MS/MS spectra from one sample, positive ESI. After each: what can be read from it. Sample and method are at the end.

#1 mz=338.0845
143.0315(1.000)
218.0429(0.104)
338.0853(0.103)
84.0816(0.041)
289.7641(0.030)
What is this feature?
Ion formula probably C13H17NNaO8+. Eluted at 0.4 min.
Peak formulas, by exact mass: 84.0816 C5H10N+; 143.0315 C4H8NaO4+; 218.0429 C9H9NNaO4+; 338.0853 precursor

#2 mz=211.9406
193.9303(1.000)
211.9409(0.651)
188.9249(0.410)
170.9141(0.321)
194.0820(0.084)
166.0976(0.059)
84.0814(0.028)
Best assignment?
Reads as inorganic or metal-containing ion. Eluted at 0.4 min.

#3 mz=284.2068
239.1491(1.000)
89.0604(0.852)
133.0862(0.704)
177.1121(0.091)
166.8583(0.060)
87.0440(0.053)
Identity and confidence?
Tentatively 3,6,9,12,15-Pentaoxaheptadecan-1-ol, CCOCCOCCOCCOCCOCCO (C12H26O6, [M+NH4]+). Eluted at 0.8 min.
Possible structures for C12H26O6 [M+NH4]+ (probability): 3,6,9,12,15-Pentaoxaheptadecan-1-ol, CCOCCOCCOCCOCCOCCO (0.54); not listed (0.46)
Peak formulas, by exact mass: 87.0440 C4H7O2+; 89.0604 C4H9O2+; 133.0862 C6H13O3+; 239.1491 C10H23O6+ (C2H7N lost)

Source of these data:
Organism: Homo sapiens
Mass spectrometer: Q Exactive
Preparation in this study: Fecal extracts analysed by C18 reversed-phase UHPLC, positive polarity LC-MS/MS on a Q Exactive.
Material: feces
Time: day 01
Method: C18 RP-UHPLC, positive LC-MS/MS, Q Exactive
Study: SEED - Hyperbaric Follow-Up Nov 2020
Accession: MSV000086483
